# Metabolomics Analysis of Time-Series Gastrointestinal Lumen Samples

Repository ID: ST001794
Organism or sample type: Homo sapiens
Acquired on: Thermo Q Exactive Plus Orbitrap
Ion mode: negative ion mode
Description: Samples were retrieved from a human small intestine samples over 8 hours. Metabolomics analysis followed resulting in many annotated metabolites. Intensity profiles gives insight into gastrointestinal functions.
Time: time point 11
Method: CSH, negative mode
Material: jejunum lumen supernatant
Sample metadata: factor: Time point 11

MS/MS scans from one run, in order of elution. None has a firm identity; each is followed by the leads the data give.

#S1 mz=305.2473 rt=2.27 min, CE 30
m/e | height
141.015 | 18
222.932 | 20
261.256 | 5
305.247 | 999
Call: Composition C20H33O2-; not identified further. This scan alone may not settle the call.

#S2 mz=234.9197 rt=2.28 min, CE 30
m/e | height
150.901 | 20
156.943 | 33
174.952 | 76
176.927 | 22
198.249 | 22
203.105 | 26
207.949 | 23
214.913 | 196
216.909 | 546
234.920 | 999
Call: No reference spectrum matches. Formula: undetermined. Neutral losses: H2O to 216.909, HF to 214.913.

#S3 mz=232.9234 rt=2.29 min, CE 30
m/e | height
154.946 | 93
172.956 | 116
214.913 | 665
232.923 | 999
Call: Likely inorganic or metal-containing ion. Estimated probability 0.80.

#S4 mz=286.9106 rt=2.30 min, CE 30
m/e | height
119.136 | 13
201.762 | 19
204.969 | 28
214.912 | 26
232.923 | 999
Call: Likely metal adduct ion. Estimated probability 0.62.

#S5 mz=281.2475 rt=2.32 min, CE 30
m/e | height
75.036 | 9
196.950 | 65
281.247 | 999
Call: Composition C18H33O2-; not identified further. This scan alone may not settle the call.

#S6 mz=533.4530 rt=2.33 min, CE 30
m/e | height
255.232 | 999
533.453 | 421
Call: C32H62NaO4-; most likely C32H64O4 as [M+Na-2H]-. No structure assigned. This ion alone may not settle the call. Estimated probability 0.71.
Peaks:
255.232: C16H31O2-
533.453: C32H62NaO4- precursor

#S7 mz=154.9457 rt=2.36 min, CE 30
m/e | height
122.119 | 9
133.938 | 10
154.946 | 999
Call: Tentative composition C7HCl2-. Possibly formed in the source.

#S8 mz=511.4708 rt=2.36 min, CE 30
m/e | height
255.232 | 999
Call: Composition C32H63O4-; not identified further. This scan alone may not settle the call. Estimated probability 0.95.
Peaks:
255.232: C16H31O2-

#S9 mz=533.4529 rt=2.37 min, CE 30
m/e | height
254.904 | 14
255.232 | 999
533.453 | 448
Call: C32H62NaO4-; most likely C32H64O4 as [M+Na-2H]-. No structure assigned. This ion alone may not settle the call. Estimated probability 0.71.
Peaks:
255.232: C16H31O2-
533.453: C32H62NaO4- precursor

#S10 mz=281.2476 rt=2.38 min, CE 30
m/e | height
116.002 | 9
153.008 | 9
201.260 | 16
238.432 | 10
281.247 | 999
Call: Tentative composition C18H33O2-. This scan alone may not settle the call.

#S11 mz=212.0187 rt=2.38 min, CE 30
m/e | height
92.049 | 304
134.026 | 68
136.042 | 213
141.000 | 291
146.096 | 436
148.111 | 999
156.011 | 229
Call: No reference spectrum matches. Formula: undetermined. The spectrum may be mixed.

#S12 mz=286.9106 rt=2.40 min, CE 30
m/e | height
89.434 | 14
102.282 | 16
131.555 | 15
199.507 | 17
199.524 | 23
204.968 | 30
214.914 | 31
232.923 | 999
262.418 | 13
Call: Likely metal adduct ion. Estimated probability 0.62.

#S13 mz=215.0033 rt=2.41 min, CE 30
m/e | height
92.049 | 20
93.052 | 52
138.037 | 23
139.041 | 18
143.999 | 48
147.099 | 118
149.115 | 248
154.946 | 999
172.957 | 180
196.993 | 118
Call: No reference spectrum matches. Candidate ion formulas, none certain: C8H8ClN2OS- (score 0.45, explains 51%). The spectrum may be mixed.

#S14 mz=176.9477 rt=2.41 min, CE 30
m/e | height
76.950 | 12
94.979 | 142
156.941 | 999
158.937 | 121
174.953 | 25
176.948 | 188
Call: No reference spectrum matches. Formula: undetermined. Neutral losses: H2O to 158.937, HF to 156.941.

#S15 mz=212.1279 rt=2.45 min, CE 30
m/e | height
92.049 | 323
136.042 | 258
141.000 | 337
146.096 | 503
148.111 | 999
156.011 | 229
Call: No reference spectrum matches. Formula: undetermined. Neutral losses: CH2O2 + H2O to 148.111. The spectrum may be mixed.

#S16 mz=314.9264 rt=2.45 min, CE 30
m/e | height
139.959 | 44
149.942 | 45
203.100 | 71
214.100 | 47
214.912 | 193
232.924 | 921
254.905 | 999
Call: Likely inorganic or metal-containing ion. Estimated probability 0.80.

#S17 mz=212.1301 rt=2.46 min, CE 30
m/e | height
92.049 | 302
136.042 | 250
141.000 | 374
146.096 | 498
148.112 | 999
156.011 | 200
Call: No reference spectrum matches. Formula: undetermined. The spectrum may be mixed.

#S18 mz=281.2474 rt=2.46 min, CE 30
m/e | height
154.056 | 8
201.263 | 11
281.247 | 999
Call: Tentative composition C18H33O2-. This scan alone may not settle the call.

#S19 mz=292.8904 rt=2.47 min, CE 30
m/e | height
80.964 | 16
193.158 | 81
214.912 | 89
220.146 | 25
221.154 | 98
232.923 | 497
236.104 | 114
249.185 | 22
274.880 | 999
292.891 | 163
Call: Likely inorganic or metal-containing ion. Estimated probability 0.80. The spectrum may be mixed.

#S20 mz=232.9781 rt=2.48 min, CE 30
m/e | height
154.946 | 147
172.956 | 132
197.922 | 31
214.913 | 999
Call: Likely inorganic or metal-containing ion. Estimated probability 0.80. The spectrum may be mixed.

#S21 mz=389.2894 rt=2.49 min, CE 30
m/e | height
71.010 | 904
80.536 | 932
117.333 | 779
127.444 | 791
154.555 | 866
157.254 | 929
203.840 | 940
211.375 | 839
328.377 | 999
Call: Tentative composition C21H41O6-. This scan alone may not settle the call. Much of the strong signal is not assigned to this ion.

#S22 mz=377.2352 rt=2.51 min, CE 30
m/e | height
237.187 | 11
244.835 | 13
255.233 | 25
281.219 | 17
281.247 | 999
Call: Tentative composition C19H37O5S-. This scan alone may not settle the call. Estimated probability 0.77.
Peaks:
281.247: C18H33O2- loss of CH4O3S
Possible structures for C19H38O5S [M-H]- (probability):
1-methoxy-1-oxooctadecane-2-sulfonic acid, CCCCCCCCCCCCCCCCC(C(=O)OC)S(=O)(=O)O 0.15
18-methoxy-18-oxooctadecane-9-sulfonic acid, CCCCCCCCC(CCCCCCCCC(=O)OC)S(=O)(=O)O 0.04
something else 0.81

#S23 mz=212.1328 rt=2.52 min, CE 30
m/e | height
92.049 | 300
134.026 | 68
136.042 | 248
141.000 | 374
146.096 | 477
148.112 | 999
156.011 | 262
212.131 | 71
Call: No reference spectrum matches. Formula: undetermined. The spectrum may be mixed.

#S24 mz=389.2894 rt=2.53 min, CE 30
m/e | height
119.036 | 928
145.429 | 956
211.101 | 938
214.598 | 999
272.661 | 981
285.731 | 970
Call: Tentative composition C21H41O6-. This scan alone may not settle the call. Much of the strong signal is not assigned to this ion.

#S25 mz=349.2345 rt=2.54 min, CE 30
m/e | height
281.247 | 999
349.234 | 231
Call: C19H34NaO4-; most likely C19H36O4 as [M+Na-2H]-. No structure assigned. This ion alone may not settle the call. Estimated probability 0.71.
Peaks:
281.247: C18H33O2- loss of CHNaO2
349.234: C19H34NaO4- precursor

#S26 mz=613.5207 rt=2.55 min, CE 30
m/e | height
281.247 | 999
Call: Tentative composition C37H71O6-.

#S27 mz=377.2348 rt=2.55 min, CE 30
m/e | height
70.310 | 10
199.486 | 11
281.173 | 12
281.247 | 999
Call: Tentative composition C19H37O5S-. This scan alone may not settle the call. Estimated probability 0.77.
Peaks:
281.247: C18H33O2- loss of CH4O3S
Possible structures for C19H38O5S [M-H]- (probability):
1-methoxy-1-oxooctadecane-2-sulfonic acid, CCCCCCCCCCCCCCCCC(C(=O)OC)S(=O)(=O)O 0.15
18-methoxy-18-oxooctadecane-9-sulfonic acid, CCCCCCCCC(CCCCCCCCC(=O)OC)S(=O)(=O)O 0.04
something else 0.81

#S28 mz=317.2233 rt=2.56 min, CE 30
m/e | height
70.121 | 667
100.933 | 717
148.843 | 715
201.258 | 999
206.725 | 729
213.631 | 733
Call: Tentative composition C18H34ClO2-. This ion alone may not settle the call. Much of the strong signal is not assigned to this ion.

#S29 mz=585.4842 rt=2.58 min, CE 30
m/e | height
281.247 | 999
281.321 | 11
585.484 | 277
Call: [M+Na-2H]- of C36H68O4; probably FAHFA 36:1, CCCCCCCCC=CCCCCCCCC(=O)OC(CCCCCCCCC)CCCCCCCC(=O)O or a near isomer. This ion alone may not settle the call. Estimated probability 0.73.
Peaks:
281.247: C18H33O2-
585.484: C36H66NaO4- precursor

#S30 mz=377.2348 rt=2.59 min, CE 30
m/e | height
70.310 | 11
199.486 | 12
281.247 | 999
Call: Tentative composition C19H37O5S-. This scan alone may not settle the call. Estimated probability 0.77.
Peaks:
281.247: C18H33O2- loss of CH4O3S
Possible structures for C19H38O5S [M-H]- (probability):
1-methoxy-1-oxooctadecane-2-sulfonic acid, CCCCCCCCCCCCCCCCC(C(=O)OC)S(=O)(=O)O 0.15
18-methoxy-18-oxooctadecane-9-sulfonic acid, CCCCCCCCC(CCCCCCCCC(=O)OC)S(=O)(=O)O 0.04
something else 0.81
